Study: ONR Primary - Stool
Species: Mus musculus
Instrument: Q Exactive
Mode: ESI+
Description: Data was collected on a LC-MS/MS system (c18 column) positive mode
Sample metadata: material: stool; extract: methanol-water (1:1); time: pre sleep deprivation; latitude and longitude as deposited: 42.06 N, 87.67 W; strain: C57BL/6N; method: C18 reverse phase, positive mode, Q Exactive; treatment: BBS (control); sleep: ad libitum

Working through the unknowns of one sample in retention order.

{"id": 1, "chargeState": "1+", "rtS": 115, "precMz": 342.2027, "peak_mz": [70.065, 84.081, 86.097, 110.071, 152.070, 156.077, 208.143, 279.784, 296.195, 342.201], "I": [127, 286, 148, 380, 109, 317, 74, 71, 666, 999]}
Best ion formula, uncertain: C16H28N3O5+. The call may need more than this one scan.
Annotated peaks: 70.065: C4H8N+; 84.081: C5H10N+; 86.097: C5H12N+; 110.071: C5H8N3+; 152.070: C8H10NO2+; 156.077: C6H10N3O2+; 208.143: C11H18N3O+; 342.201: C16H28N3O5+ precursor

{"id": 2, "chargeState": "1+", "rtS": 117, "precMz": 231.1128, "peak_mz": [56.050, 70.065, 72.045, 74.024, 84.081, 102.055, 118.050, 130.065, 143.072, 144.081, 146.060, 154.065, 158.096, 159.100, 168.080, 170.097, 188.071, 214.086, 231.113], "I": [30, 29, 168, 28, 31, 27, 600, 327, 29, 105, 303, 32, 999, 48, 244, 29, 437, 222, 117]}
Likely Tetrahydroharman-3-carboxylic acid, CC1NC(C(=O)O)Cc2c1[nH]c1ccccc21 (C13H14N2O2, [M+H]+). Likely class: Harmala alkaloids.
Chance of each structure for C13H14N2O2 [M+H]+: Tetrahydroharman-3-carboxylic acid, CC1NC(C(=O)O)Cc2c1[nH]c1ccccc21 (0.86); something else (0.14)
Annotated peaks: 72.045: C3H6NO+; 130.065: C9H8N+ indolylmethyl (quinolinium); 144.081: C10H10N+ loss of C3H5NO2; 146.060: C9H8NO+ loss of C4H7NO; 158.096: C11H12N+ loss of C2H3NO2; 168.080: C12H10N+ loss of CH5NO2; 188.071: C11H10NO2+ loss of C2H5N; 214.086: C13H12NO2+ loss of NH3; 231.113: C13H15N2O2+ precursor

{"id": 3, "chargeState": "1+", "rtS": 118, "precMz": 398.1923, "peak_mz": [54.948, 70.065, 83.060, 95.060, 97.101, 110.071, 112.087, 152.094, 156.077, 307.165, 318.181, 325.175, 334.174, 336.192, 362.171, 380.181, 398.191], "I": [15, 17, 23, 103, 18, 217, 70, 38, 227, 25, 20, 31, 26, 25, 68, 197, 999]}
Mass differences fit 2 H2O to 362.171. Formula candidates: C18H28N3O7+ 0.83. Top candidate: [M+H]+ of C18H27N3O7. Assuming C18H28N3O7+: assigned ions: 380.181 C18H26N3O6+, 362.171 C18H24N3O5+, 336.192 C17H26N3O4+, 325.175 C16H25N2O5+, 318.181 C17H24N3O3+, 307.165 C16H23N2O4+, 156.077 C6H10N3O2+, 112.087 C5H10N3+, 110.071 C5H8N3+, 97.101 C7H13+, 95.060 C5H7N2+, 83.060 C4H7N2+, 70.065 C4H8N+. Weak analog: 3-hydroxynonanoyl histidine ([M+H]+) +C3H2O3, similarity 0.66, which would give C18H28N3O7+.

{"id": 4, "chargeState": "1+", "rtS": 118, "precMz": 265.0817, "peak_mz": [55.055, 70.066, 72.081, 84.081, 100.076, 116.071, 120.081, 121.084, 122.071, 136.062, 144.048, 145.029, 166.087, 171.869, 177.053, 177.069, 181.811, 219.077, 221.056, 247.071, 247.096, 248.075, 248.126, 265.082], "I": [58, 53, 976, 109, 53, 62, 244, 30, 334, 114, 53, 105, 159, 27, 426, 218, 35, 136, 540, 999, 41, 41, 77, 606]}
Best ion formula, uncertain: C12H13N2O5+.
Annotated peaks: 55.055: C4H7+; 70.066: C4H8N+; 120.081: C8H10N+; 136.062: C7H8N2O+•; 145.029: C9H5O2+; 166.087: C9H12NO2+ loss of C3HNO3; 219.077: C11H11N2O3+ loss of CH2O2; 221.056: C10H9N2O4+ loss of C2H4O; 247.071: C12H11N2O4+ loss of H2O; 265.082: C12H13N2O5+ precursor

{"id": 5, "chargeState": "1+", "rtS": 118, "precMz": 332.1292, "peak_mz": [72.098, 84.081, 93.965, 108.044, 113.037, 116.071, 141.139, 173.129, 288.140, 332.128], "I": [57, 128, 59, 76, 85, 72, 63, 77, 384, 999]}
Mass differences fit CO2 to 288.140. Low-mass fragments fit 173.129 C8H17N2O2+, 141.139 C8H17N2+, 116.071 C5H10NO2+, 108.044 C6H6NO+, 84.081 C5H10N+. Often a marker: 84.081 (lysine or pipecolate immonium); isomers are possible.

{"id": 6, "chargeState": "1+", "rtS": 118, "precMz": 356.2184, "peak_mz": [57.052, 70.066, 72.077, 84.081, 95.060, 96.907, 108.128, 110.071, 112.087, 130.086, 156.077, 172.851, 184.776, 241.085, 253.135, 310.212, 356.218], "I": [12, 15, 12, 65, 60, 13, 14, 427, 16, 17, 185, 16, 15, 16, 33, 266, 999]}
Likely formula C17H29N3O5 ([M+H]+, ion C17H30N3O5+). Likely class: Carboxylic acids and derivatives.
Annotated peaks: 84.081: C5H10N+; 95.060: C5H7N2+; 110.071: C5H8N3+; 130.086: C6H12NO2+; 156.077: C6H10N3O2+; 310.212: C16H28N3O3+ loss of CH2O2; 356.218: C17H30N3O5+ precursor

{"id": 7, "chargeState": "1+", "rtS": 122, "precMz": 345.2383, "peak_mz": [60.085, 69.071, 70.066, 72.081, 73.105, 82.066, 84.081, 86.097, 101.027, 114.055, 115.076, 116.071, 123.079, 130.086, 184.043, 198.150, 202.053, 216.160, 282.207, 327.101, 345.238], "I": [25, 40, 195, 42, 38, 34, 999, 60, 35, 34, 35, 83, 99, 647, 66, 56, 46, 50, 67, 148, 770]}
Likely formula C17H32N2O5 ([M+H]+, ion C17H33N2O5+).
Chance of each structure for C17H32N2O5 [M+H]+: NCCCCC(NC(=O)CCCCCCCCCC(=O)O)C(=O)O (in silico) (0.15); something else (0.85)
Annotated peaks: 70.066: C4H8N+; 72.081: C4H10N+; 84.081: C5H10N+; 86.097: C5H12N+; 116.071: C5H10NO2+; 130.086: C6H12NO2+; 198.150: C11H20NO2+; 216.160: C11H22NO3+; 282.207: C16H28NO3+ loss of CH5NO2; 345.238: C17H33N2O5+ precursor

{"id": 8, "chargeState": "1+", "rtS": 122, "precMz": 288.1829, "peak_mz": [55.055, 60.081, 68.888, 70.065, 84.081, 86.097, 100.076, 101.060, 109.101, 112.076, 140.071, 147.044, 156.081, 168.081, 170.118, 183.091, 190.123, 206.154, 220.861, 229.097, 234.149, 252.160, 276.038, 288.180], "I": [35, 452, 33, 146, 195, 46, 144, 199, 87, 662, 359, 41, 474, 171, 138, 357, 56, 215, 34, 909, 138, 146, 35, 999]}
Low-mass fragments fit 112.076 C6H10NO+, 109.101 C8H13+, 100.076 C5H10NO+, 86.097 C5H12N+, 84.081 C5H10N+, 70.065 C4H8N+, 60.081 C3H10N+. Often a marker: 84.081 (lysine or pipecolate immonium), 70.065 (proline immonium); isomers are possible.

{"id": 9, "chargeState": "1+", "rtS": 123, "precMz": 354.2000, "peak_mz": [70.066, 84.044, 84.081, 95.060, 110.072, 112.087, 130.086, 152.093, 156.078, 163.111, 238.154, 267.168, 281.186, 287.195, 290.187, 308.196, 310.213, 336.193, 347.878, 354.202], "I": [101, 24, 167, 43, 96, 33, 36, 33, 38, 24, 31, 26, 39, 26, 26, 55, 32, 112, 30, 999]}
Mass differences fit CH2O2 to 308.196. Low-mass fragments fit 152.093 C6H10N5+, 130.086 C6H12NO2+, 112.087 C5H10N3+, 95.060 C5H7N2+, 84.081 C5H10N+, 84.044 C4H6NO+, 70.066 C4H8N+. Often a marker: 84.081 (lysine or pipecolate immonium), 70.066 (proline immonium); isomers are possible.

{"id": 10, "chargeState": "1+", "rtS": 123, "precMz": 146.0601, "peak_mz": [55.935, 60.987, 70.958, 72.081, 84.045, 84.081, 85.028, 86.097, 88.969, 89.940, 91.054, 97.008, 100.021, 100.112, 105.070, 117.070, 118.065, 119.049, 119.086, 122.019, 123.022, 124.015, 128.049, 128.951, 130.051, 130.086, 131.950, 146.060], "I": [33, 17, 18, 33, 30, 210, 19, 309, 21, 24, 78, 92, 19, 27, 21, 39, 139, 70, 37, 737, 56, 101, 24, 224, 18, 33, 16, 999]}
Best ion formula, uncertain: C9H8NO+. The call may need more than this one scan. Some main peaks are unassigned, so the spectrum may be mixed.

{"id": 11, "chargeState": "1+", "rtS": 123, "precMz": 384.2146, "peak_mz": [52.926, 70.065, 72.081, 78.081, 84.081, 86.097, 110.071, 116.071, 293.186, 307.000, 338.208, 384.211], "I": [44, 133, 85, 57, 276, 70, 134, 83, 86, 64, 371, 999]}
Likely formula C18H29N3O6 ([M+H]+, ion C18H30N3O6+).
Chance of each structure for C18H29N3O6 [M+H]+: O=C(O)CCCCCCCCCC(O)C(=O)NC(Cc1cnc[nH]1)C(=O)O (in silico) (0.12); O=C(CCCCCCCC(=O)OCCCO)NC(Cc1c[nH]cn1)C(=O)O (in silico) (0.03); something else (0.85)
Annotated peaks: 70.065: C4H8N+; 72.081: C4H10N+; 84.081: C5H10N+; 86.097: C5H12N+; 110.071: C5H8N3+; 116.071: C5H10NO2+; 293.186: C16H25N2O3+ loss of C2H5NO3; 338.208: C17H28N3O4+ loss of CH2O2; 384.211: C18H30N3O6+ precursor

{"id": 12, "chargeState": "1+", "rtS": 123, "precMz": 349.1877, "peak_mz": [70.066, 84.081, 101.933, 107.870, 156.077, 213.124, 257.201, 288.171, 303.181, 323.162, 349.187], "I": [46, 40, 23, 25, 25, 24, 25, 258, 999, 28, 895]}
Formula candidates: C17H25N4O4+ 0.21.

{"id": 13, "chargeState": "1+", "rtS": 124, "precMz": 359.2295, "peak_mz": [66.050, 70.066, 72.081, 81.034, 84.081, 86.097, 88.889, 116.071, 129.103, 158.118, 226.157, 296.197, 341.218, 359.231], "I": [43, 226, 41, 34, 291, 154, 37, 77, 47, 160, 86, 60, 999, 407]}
Best ion formula, uncertain: C16H31N4O5+. The call may need more than this one scan.
Chance of each structure for C16H30N4O5 [M+H]+: Gln-Val-Leu, CC(C)CC(NC(=O)C(NC(=O)C(N)CCC(N)=O)C(C)C)C(=O)O (0.10); something else (0.90)
Annotated peaks: 70.066: C4H8N+; 72.081: C4H10N+; 84.081: C5H10N+; 86.097: C5H12N+; 116.071: C5H10NO2+; 129.103: C6H13N2O+; 158.118: C8H16NO2+; 296.197: C15H26N3O3+ loss of CH5NO2; 341.218: C16H29N4O4+ loss of H2O; 359.231: C16H31N4O5+ precursor

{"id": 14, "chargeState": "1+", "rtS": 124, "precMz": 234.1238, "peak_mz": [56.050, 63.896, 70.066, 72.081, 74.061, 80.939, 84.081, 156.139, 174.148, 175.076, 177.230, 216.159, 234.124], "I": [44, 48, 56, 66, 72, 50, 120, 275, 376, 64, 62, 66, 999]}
Best ion formula, uncertain: C12H16N3O2+. The call may need more than this one scan.

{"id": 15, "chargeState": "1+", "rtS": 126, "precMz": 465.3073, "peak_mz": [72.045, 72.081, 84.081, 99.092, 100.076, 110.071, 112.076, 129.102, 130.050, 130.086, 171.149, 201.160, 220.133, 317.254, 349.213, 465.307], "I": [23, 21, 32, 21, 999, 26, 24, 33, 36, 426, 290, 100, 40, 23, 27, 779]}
Low-mass fragments fit 171.149 C9H19N2O+, 130.086 C6H12NO2+, 100.076 C5H10NO+. Formula candidates: C24H41N4O5+ 0.20.

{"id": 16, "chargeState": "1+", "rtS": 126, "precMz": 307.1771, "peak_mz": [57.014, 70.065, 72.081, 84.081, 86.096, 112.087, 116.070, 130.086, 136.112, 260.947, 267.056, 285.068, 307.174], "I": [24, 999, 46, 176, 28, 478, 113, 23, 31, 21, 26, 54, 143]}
Low-mass fragments fit 116.070 C5H10NO2+, 112.087 C5H10N3+, 84.081 C5H10N+, 70.065 C4H8N+. Often a marker: 84.081 (lysine or pipecolate immonium), 70.065 (proline immonium); isomers are possible. Formula candidates: C15H23N4O3+ 0.18.

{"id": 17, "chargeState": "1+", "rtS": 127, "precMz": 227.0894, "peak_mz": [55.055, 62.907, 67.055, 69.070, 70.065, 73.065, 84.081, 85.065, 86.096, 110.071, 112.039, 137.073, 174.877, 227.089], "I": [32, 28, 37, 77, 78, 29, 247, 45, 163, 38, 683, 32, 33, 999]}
Low-mass fragments fit 110.071 C5H8N3+, 85.065 C5H9O+, 84.081 C5H10N+, 70.065 C4H8N+, 69.070 C5H9+, 67.055 C5H7+. Often a marker: 84.081 (lysine or pipecolate immonium); isomers are possible.

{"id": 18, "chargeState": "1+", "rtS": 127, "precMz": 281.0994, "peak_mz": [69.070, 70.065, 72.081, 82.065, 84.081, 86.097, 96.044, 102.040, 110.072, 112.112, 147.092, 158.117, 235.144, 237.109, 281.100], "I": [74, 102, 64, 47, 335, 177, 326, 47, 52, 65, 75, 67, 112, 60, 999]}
Mass differences fit CO2 to 237.109. Low-mass fragments fit 147.092 C9H11N2+, 96.044 C5H6NO+, 86.097 C5H12N+, 84.081 C5H10N+, 82.065 C5H8N+, 72.081 C4H10N+, 70.065 C4H8N+, 69.070 C5H9+. Often a marker: 86.097 (leucine or isoleucine immonium), 84.081 (lysine or pipecolate immonium), 70.065 (proline immonium); isomers are possible.

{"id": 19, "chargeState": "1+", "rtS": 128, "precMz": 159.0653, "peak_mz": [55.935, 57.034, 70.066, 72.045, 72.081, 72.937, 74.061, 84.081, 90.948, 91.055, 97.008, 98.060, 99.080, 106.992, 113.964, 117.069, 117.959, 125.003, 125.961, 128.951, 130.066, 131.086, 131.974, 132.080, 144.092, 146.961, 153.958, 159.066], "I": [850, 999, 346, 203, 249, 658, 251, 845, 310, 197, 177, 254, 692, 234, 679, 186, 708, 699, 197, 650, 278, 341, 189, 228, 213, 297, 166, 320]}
Low-mass fragments fit 99.080 C6H11O+, 98.060 C5H8NO+, 91.055 C7H7+, 57.034 C3H5O+. Often a marker: 91.055 (benzyl or tropylium); isomers are possible.
